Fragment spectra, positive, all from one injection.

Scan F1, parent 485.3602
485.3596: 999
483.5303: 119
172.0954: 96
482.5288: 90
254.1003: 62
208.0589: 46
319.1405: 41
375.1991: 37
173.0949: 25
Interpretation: Ion formula probably C26H54KO5+. This ion alone may not settle the call. It comes off at 10.3 min.

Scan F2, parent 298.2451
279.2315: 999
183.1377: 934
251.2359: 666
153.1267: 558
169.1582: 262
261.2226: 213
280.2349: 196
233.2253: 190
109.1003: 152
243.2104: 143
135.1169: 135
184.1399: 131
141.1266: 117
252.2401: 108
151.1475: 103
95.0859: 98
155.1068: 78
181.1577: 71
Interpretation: By mass alone: 95.0859 C7H11+. Formula: undetermined. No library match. It comes off at 6.5 min.

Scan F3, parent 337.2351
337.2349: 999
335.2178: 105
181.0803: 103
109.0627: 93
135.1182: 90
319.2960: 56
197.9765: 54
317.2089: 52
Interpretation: Ion formula probably C20H33O4+. This scan alone may not settle the call. It comes off at 4.7 min.

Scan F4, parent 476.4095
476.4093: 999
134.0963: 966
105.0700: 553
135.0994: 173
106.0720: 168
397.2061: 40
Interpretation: By mass alone: 134.0963 C9H12N+, 105.0700 C8H9+. Formula candidates: C30H54NO3+ 0.32. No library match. It comes off at 8.2 min.

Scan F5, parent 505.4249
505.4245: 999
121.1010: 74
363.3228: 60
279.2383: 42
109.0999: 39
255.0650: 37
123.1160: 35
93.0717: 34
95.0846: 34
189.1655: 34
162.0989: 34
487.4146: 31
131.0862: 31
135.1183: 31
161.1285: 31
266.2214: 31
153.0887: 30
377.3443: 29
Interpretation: Precursor loses H2O to 487.4146. By mass alone: 131.0862 C10H11+, 123.1160 C9H15+, 121.1010 C9H13+. Formula: undetermined. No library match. It comes off at 3.2 min.

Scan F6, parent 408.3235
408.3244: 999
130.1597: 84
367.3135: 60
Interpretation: Ion formula probably C21H47NO4P+. This scan alone may not settle the call. It comes off at 9.6 min.
Peak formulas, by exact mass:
  408.3244 C21H47NO4P+ (precursor)
  130.1597 C8H20N+

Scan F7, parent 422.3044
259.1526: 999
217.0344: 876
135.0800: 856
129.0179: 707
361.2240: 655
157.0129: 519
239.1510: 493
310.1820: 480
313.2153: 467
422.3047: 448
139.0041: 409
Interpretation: Ion formula C28H40NO2+; adduct and structure open. This scan alone may not settle the call. Much of the strong signal is not assigned to this ion. It comes off at 7.2 min.

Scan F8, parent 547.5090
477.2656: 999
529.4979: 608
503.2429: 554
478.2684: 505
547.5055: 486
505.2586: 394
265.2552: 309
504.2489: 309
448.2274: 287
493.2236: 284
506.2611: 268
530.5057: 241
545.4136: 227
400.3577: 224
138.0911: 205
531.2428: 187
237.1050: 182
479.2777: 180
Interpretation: Ion formula probably C36H67O3+. Much of the strong signal is not assigned to this ion. It comes off at 8.9 min.

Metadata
Sample origin: Cyanobacteria
Instrument: maXis
Study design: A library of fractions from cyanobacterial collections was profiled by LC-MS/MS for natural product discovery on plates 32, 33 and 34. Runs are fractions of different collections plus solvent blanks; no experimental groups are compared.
Study: Cyanobacteria Plate 32 33 34
